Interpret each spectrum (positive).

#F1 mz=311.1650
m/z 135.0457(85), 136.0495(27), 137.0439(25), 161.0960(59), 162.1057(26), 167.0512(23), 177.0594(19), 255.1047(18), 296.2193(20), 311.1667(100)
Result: Tentatively Avobenzone, COc1ccc(C(=O)CC(=O)c2ccc(C(C)(C)C)cc2)cc1 or a related isomer (C20H22O3, [M+H]+). tR 7.1 min.

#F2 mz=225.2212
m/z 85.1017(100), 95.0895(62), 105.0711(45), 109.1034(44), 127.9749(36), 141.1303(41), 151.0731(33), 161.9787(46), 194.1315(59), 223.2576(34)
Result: Tentative composition C15H29O+. A better scan would help confirm this. Some main peaks are unassigned, so the spectrum may be mixed. tR 7.5 min.

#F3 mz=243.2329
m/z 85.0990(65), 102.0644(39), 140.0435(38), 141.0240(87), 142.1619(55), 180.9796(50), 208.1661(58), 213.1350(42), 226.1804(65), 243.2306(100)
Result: Tentative composition C15H31O2+. A better scan would help confirm this. Some main peaks are unassigned, so the spectrum may be mixed. tR 7.5 min.

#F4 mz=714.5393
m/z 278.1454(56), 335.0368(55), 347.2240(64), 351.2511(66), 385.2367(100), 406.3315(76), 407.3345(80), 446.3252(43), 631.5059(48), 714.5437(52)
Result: Candidate ion formulas, none certain: C40H77NO7P+ (69% of fragment height). tR 8.1 min.

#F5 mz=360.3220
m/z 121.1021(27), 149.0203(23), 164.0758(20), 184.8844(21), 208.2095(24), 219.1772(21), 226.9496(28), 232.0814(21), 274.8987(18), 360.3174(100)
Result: By mass alone: 121.1021 C9H13+. tR 8.2 min.

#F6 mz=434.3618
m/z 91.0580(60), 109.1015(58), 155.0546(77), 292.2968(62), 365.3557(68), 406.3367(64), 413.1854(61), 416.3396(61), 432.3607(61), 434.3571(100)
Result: By mass alone: 109.1015 C8H13+. tR 8.4 min.

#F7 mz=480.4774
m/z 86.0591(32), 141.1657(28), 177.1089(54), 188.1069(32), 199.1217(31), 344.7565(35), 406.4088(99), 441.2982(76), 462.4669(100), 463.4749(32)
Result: Losses from the precursor: H2O to 462.4669. By mass alone: 86.0591 C4H8NO+. tR 8.9 min.

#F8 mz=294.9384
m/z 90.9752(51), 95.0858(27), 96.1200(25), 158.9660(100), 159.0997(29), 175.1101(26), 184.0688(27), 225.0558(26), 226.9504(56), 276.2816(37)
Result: Unknown. tR 9.6 min.

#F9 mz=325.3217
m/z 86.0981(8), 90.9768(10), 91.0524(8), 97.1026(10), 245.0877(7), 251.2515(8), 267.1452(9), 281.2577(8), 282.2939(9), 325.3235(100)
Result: By mass alone: 97.1026 C7H13+, 86.0981 C5H12N+. tR 9.8 min.

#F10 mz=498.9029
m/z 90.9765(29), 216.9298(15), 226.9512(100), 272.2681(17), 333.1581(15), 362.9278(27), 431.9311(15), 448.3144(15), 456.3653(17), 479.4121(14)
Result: Not annotated. tR 9.8 min.

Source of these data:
Listed for the study as a whole: Homo sapiens, environmental samples
MS platform: maXis
Preparation in this study: Skin swabs extracted; C18 reversed-phase LC-MS/MS, positive mode, maXis qTOF.
Method: C18 reversed-phase, positive mode, maXis
Dataset: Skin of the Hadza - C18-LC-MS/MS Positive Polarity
Keywords: food, honey, plants, environment
